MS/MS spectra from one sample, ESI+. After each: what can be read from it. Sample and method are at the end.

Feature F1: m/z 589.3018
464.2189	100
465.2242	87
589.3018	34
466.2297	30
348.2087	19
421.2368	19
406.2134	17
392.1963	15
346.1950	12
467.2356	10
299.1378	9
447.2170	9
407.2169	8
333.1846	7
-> C33H41N4O6+; most likely C33H40N4O6 as [M+H]+. No structure assigned. (p = 0.87). Observed at 281 s.
Ranked candidates for C33H40N4O6 [M+H]+: CC=C1C(=CC2=NC(=Cc3[nH]c(CC4NC(=O)C(CC)=C4C)c(C)c3CCC(=O)O)C(CCC(=O)O)=C2C)NC(=O)C1C (in silico): 13%; other: 87%
Fragment ions: 589.3018 C33H41N4O6+ (precursor); 464.2189 C26H30N3O5+; 447.2170 C28H31O5+; 406.2134 C24H28N3O3+; 392.1963 C20H28N2O6+•; 348.2087 C22H26N3O+; 299.1378 C12H19N4O5+

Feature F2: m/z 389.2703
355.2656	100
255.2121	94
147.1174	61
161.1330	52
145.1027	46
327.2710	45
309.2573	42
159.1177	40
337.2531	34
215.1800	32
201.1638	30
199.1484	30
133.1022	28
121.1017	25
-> Composition C24H37O4+; not identified further. (p = 0.96). Observed at 331 s.
Ranked candidates: 3,12-Diketocholanic acid, CC(CCC(=O)O)C1CCC2C3CCC4CC(=O)CCC4(C)C3CC(=O)C12C as [M+H]+: 6%; 3-alpha-7-beta-12-keto, CC(CCC(=O)O)C1CCC2C3C(O)CC4CC(O)CCC4(C)C3CC(=O)C12C as [M+H-H2O]+: 5%; other: 89%
Fragment ions: 327.2710 C23H35O+; 255.2121 C19H27+; 215.1800 C16H23+; 201.1638 C15H21+; 199.1484 C15H19+; 161.1330 C12H17+; 159.1177 C12H15+; 147.1174 C11H15+; 145.1027 C11H13+; 133.1022 C10H13+; 121.1017 C9H13+

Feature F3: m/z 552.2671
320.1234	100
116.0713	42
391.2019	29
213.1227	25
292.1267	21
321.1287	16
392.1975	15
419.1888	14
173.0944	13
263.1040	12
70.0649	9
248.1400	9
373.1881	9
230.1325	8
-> Small ions: 116.0713 C5H10NO2+, 70.0649 C4H8N+. No formula scored well. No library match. Observed at 173 s.

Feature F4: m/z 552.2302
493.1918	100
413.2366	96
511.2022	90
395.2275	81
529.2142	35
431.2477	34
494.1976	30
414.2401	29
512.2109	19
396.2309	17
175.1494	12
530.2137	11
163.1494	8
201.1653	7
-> Small ions: 163.1494 C12H19+. No formula scored well. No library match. Observed at 317 s.

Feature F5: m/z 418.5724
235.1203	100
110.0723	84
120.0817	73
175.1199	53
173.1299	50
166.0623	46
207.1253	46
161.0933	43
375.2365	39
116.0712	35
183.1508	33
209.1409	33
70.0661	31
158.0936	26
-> Small ions: 120.0817 C8H10N+, 116.0712 C5H10NO2+, 70.0661 C4H8N+. Often a marker: 120.0817 (phenylalanine immonium), 70.0661 (proline immonium); isomers are possible. No formula scored well. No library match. Observed at 215 s.

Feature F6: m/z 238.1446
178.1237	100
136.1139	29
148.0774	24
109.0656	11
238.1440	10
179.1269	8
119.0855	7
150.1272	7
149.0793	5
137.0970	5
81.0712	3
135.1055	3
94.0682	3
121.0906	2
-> C13H20NO3+; most likely C13H19NO3 as [M+H]+. No structure assigned. (p = 0.85). Observed at 302 s.
Fragment ions: 238.1440 C13H20NO3+ (precursor); 178.1237 C11H16NO+; 148.0774 C9H10NO+; 137.0970 C9H13O+; 136.1139 C9H14N+; 119.0855 C9H11+; 109.0656 C7H9O+

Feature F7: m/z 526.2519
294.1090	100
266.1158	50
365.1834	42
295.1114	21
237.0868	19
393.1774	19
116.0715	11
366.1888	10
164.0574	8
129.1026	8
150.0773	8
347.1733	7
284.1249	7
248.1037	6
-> Small ions: 116.0715 C5H10NO2+. No formula scored well. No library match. Observed at 166 s.

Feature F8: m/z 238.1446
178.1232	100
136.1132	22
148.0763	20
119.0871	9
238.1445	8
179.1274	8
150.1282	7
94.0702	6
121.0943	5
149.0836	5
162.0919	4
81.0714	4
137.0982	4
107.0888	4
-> C13H20NO3+; most likely C13H19NO3 as [M+H]+. No structure assigned. (p = 0.88). Observed at 303 s.
Fragment ions: 238.1445 C13H20NO3+ (precursor); 178.1232 C11H16NO+; 162.0919 C10H12NO+; 150.1282 C10H16N+; 148.0763 C9H10NO+; 136.1132 C9H14N+; 119.0871 C9H11+

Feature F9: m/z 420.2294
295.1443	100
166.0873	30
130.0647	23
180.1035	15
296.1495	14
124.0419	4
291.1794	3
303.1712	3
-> Tentative composition C25H30N3O3+. (p = 0.61). Observed at 310 s.
Fragment ions: 295.1443 C18H19N2O2+; 180.1035 C10H14NO2+; 166.0873 C9H12NO2+

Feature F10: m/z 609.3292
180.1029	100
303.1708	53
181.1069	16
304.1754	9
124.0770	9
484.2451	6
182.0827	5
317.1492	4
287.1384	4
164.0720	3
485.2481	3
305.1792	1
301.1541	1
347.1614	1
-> C33H45N4O7+; most likely C33H44N4O7 as [M+H]+. No structure assigned. Class: Tetrapyrroles and derivatives. (p = 0.87). Observed at 272 s.
Ranked candidates for C33H44N4O7 [M+H]+: CCC1=C(C)C(Cc2[nH]c(Cc3[nH]c(CC4NC(=O)C(C)=C4CCO)c(C)c3CCC(=O)O)c(CCC(=O)O)c2C)NC1=O: 30%; CC=C1C(=O)NC(Cc2[nH]c(Cc3[nH]c(=CC4NC(=O)C(C)C4CC)c(=CO)c3CCC(=O)O)c(CCC(=O)O)c2C)C1C: 4%; CCC1C(=O)NC(Cc2[nH]c(Cc3[nH]c(C=C4NC(=O)C(C)C4CC)c(C)c3CCC(=O)O)c(CCC(=O)O)c2C)C1=CO: 4%; other: 62%
Fragment ions: 484.2451 C26H34N3O6+; 303.1708 C17H23N2O3+; 182.0827 C9H12NO3+; 180.1029 C10H14NO2+; 124.0770 C7H10NO+

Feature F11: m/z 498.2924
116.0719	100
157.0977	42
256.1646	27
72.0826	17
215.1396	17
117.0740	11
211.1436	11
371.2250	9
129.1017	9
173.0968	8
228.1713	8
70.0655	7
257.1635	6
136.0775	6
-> C23H40N5O7+; most likely C23H39N5O7 as [M+H]+. No structure assigned. (p = 0.75). Observed at 174 s.
Fragment ions: 256.1646 C7H22N5O5+; 228.1713 C11H22N3O2+; 215.1396 C10H19N2O3+; 211.1436 C9H17N5O+•; 173.0968 C12H13O+; 157.0977 C7H13N2O2+; 136.0775 C8H10NO+; 116.0719 C5H10NO2+; 70.0655 C4H8N+

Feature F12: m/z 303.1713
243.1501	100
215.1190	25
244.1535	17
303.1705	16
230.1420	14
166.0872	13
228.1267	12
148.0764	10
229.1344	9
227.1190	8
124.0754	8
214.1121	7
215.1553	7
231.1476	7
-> [M+H]+ of C17H22N2O3; a weak lead is CCC1=C(C)C(=O)NC1=Cc1[nH]c(C)c(CCC(=O)O)c1C or something close to it. (p = 0.52). Observed at 295 s.
Ranked candidates for C17H22N2O3 [M+H]+: CCC1=C(C)C(=O)NC1=Cc1[nH]c(C)c(CCC(=O)O)c1C: 20%; CCC1=C(CC)C(=Cc2[nH]cc(CCC(=O)O)c2C)NC1=O: 4%; CCC1=C(C)C(=O)NC1=Cc1cc(C)c(CCCC(=O)O)[nH]1: 3%; other: 73%
Fragment ions: 303.1705 C17H23N2O3+ (precursor); 243.1501 C15H19N2O+; 230.1420 C14H18N2O+•; 229.1344 C14H17N2O+; 228.1267 C14H16N2O+•; 227.1190 C14H15N2O+; 215.1553 C14H19N2+; 215.1190 C13H15N2O+; 166.0872 C9H12NO2+; 148.0764 C9H10NO+; 124.0754 C7H10NO+

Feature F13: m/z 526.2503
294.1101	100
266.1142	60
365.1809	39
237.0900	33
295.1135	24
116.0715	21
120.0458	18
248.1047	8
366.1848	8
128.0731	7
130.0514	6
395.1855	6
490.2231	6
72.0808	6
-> Small ions: 130.0514 C5H8NO3+, 116.0715 C5H10NO2+, 72.0808 C4H10N+. No formula scored well. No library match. Observed at 159 s.

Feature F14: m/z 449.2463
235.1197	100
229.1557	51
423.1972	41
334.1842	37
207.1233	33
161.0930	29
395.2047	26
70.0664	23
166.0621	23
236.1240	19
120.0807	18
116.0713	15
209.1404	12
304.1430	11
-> Likely magnesium adduct ion: MgC17H37N4O8+. (p = 0.81). Observed at 219 s.

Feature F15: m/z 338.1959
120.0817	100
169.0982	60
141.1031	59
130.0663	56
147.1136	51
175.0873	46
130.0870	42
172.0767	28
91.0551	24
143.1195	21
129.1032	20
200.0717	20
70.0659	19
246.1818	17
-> Small ions: 143.1195 C7H15N2O+, 130.0663 C9H8N+, 120.0817 C8H10N+, 91.0551 C7H7+, 70.0659 C4H8N+. Often a marker: 130.0663 (indole methylene), 120.0817 (phenylalanine immonium), 91.0551 (benzyl or tropylium); isomers are possible. No formula scored well. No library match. Observed at 171 s.

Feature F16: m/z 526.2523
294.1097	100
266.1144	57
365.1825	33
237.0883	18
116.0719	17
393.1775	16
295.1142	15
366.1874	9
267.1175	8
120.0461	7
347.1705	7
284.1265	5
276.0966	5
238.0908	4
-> Small ions: 116.0719 C5H10NO2+. No formula scored well. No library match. Observed at 165 s.

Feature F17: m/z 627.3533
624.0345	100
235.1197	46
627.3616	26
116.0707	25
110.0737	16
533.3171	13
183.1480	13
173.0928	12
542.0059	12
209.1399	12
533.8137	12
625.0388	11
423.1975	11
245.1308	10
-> Small ions: 173.0928 C7H13N2O3+, 116.0707 C5H10NO2+. No formula scored well. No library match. Observed at 217 s.

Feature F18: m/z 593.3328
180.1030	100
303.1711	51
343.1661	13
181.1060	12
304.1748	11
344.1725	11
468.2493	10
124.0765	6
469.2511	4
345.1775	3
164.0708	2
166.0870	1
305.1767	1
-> [M+H]+ of C33H44N4O6; best candidate, uncertain: Urobilinogen, CCC1=C(C)C(Cc2[nH]c(Cc3[nH]c(CC4NC(=O)C(C)=C4CC)c(C)c3CCC(=O)O)c(CCC(=O)O)c2C)NC1=O. (p = 0.69). Observed at 323 s.
Ranked candidates for C33H44N4O6 [M+H]+: Urobilinogen, CCC1=C(C)C(Cc2[nH]c(Cc3[nH]c(CC4NC(=O)C(C)=C4CC)c(C)c3CCC(=O)O)c(CCC(=O)O)c2C)NC1=O: 69%; CCC1=C(C)C(Cc2[nH]c(Cc3[nH]c(CC4NC(=O)C(CC)=C4C)c(C)c3CCC(=O)O)c(CCC(=O)O)c2C)NC1=O: 6%; other: 25%
Fragment ions: 468.2493 C26H34N3O5+; 344.1725 C14H24N4O6+•; 343.1661 C19H23N2O4+; 303.1711 C17H23N2O3+; 180.1030 C10H14NO2+; 124.0765 C7H10NO+

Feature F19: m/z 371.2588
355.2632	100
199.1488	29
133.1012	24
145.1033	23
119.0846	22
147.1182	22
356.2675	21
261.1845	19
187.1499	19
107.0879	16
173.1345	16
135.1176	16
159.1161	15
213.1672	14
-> Composition C24H35O3+; not identified further. Observed at 330 s.

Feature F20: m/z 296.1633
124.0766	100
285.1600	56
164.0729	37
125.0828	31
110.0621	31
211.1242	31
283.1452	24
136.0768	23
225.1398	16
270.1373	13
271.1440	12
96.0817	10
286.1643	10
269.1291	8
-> Small ions: 136.0768 C8H10NO+, 96.0817 C6H10N+. Often a marker: 136.0768 (tyrosine immonium); isomers are possible. No formula scored well. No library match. Observed at 251 s.

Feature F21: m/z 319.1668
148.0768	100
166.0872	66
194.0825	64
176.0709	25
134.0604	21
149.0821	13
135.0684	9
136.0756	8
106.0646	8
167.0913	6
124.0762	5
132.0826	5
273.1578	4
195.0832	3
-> C17H23N2O4+; most likely C17H22N2O4 as [M+H]+. No structure assigned. (p = 0.88). Observed at 242 s.
Fragment ions: 194.0825 C10H12NO3+; 176.0709 C10H10NO2+; 166.0872 C9H12NO2+; 148.0768 C9H10NO+; 136.0756 C8H10NO+; 134.0604 C8H8NO+; 132.0826 C9H10N+; 124.0762 C7H10NO+

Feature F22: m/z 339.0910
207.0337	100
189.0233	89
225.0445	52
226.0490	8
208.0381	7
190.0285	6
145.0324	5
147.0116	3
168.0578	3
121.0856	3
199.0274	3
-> Reads as siloxane background ion. (p = 0.95). Observed at 243 s.

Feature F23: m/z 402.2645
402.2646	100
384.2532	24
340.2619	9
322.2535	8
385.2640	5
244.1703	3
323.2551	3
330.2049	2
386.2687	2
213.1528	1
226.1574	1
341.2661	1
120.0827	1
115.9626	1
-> C24H36NO4+; most likely C24H35NO4 as [M+H]+. No structure assigned. (p = 0.85). Observed at 216 s.
Fragment ions: 402.2646 C24H36NO4+ (precursor); 385.2640 C24H35NO3+•; 384.2532 C24H34NO3+; 322.2535 C23H32N+; 244.1703 C16H22NO+

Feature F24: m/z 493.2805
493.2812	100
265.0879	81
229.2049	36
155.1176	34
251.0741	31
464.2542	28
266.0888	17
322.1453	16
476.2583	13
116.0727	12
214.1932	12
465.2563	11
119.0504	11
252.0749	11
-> [M+H]+ of C28H36N4O4; a weak lead is O=C1C2c3cc(ccc3OC2c2ccc(O)cc2)C2CC(O)=NCCCN1CCCCNCCCN2 or something close to it. (p = 0.51). Observed at 187 s.
Ranked candidates for C28H36N4O4 [M+H]+: O=C1C2c3cc(ccc3OC2c2ccc(O)cc2)C2CC(O)=NCCCN1CCCCNCCCN2: 35%; O=C1CC2NCCCNCCCCN(CCCN1)C(=O)C=Cc1ccc(O)c(c1)Oc1ccc2cc1: 12%; O=C1CC2NCCCNCCCCN(CCCN1)C(=O)C1c3c(cccc32)OC1c1ccc(O)cc1: 11%; O=C1CC2NCCCCNCCCN(CCCN1)C(=O)C1c3cc2ccc3OC1c1ccc(O)cc1: 6%; other: 36%
Fragment ions: 493.2812 C28H37N4O4+ (precursor); 476.2583 C28H34N3O4+; 464.2542 C27H34N3O4+; 322.1453 C20H20NO3+; 265.0879 C17H13O3+; 214.1932 C11H24N3O+; 119.0504 C8H7O+

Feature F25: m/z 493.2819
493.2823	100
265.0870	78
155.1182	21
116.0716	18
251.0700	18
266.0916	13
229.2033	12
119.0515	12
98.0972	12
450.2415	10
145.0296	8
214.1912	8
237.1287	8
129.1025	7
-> [M+H]+ of C28H36N4O4; a weak lead is O=C1C2c3cc(ccc3OC2c2ccc(O)cc2)C2CC(O)=NCCCN1CCCCNCCCN2 or something close to it. Class: 2-arylbenzofuran flavonoids. (p = 0.51). Observed at 186 s.
Ranked candidates for C28H36N4O4 [M+H]+: O=C1C2c3cc(ccc3OC2c2ccc(O)cc2)C2CC(O)=NCCCN1CCCCNCCCN2: 37%; O=C1CC2NCCCCNCCCN(CCCN1)C(=O)C1c3cc2ccc3OC1c1ccc(O)cc1: 8%; O=C1CC2NCCCNCCCCN(CCCN1)C(=O)C=Cc1ccc(O)c(c1)Oc1ccc2cc1: 8%; O=C1CC2NCCCNCCCCN(CCCN1)C(=O)C1c3c(cccc32)OC1c1ccc(O)cc1: 6%; other: 41%
Fragment ions: 493.2823 C28H37N4O4+ (precursor); 450.2415 C26H32N3O4+; 265.0870 C17H13O3+; 237.1287 C17H17O+; 229.2033 C11H25N4O+; 214.1912 C11H24N3O+; 155.1182 C8H15N2O+; 145.0296 C9H5O2+; 129.1025 C6H13N2O+; 116.0716 C5H10NO2+; 98.0972 C6H12N+

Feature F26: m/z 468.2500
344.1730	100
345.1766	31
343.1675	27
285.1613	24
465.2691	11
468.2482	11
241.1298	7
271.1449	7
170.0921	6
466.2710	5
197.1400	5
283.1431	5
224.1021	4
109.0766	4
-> Tentative composition C26H34N3O5+. May be an in-source fragment. (p = 0.61). Observed at 234 s.
Fragment ions: 468.2482 C26H34N3O5+ (precursor); 344.1730 C19H24N2O4+•; 343.1675 C19H23N2O4+; 285.1613 C17H21N2O2+; 271.1449 C16H19N2O2+

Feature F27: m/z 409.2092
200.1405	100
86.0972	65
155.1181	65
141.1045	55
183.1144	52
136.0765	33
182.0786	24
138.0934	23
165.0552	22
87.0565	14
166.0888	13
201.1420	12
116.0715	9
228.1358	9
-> [M+H]+ of C19H28N4O6; a weak lead is Asn-Leu-Tyr, CC(C)CC(NC(=O)C(N)CC(N)=O)C(=O)NC(Cc1ccc(O)cc1)C(=O)O or something close to it. Class: Polypeptides. (p = 0.52). Observed at 168 s.
Ranked candidates for C19H28N4O6 [M+H]+: Asn-Leu-Tyr, CC(C)CC(NC(=O)C(N)CC(N)=O)C(=O)NC(Cc1ccc(O)cc1)C(=O)O: 42%; Asn-Ile-Tyr, CCC(C)C(NC(=O)C(N)CC(N)=O)C(=O)NC(Cc1ccc(O)cc1)C(=O)O: 10%; other: 48%
Fragment ions: 228.1358 C10H18N3O3+; 200.1405 C9H18N3O2+; 183.1144 C9H15N2O2+; 182.0786 C4H12N3O5+; 165.0552 C9H9O3+; 155.1181 C8H15N2O+; 136.0765 C8H10NO+; 116.0715 C5H10NO2+; 87.0565 C3H7N2O+; 86.0972 C5H12N+

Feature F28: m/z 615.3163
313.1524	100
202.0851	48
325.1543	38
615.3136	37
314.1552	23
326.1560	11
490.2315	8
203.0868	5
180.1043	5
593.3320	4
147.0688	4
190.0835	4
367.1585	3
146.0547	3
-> [M+Na]+ of C33H44N4O6, probably Urobilinogen, CCC1=C(C)C(Cc2[nH]c(Cc3[nH]c(CC4NC(=O)C(C)=C4CC)c(C)c3CCC(=O)O)c(CCC(=O)O)c2C)NC1=O. (p = 0.71). Observed at 325 s.
Ranked candidates for C33H44N4O6 [M+Na]+: Urobilinogen, CCC1=C(C)C(Cc2[nH]c(Cc3[nH]c(CC4NC(=O)C(C)=C4CC)c(C)c3CCC(=O)O)c(CCC(=O)O)c2C)NC1=O: 71%; CCC1=C(C)C(Cc2[nH]c(Cc3[nH]c(CC4NC(=O)C(CC)=C4C)c(C)c3CCC(=O)O)c(CCC(=O)O)c2C)NC1=O: 8%; other: 21%
Fragment ions: 615.3136 C33H44N4NaO6+ (precursor); 490.2315 C26H33N3NaO5+; 202.0851 C10H13NNaO2+

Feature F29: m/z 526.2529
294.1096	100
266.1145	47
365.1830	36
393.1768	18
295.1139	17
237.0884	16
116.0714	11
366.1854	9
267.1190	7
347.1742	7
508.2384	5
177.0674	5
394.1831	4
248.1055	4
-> Small ions: 116.0714 C5H10NO2+. Formula candidates: C26H37N3NaO7+ (score 0.11, explains 93%). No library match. Observed at 173 s.

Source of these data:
Organism: Acinonyx jubatus
Acquired on: maXis
Study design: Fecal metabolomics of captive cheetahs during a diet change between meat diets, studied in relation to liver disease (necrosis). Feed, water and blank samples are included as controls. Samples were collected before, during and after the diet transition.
Run details: health: healthy; treatment: diet change to new meat diet; material: feces; time: DAY 17; method: C18 positive ESI maXis
Study: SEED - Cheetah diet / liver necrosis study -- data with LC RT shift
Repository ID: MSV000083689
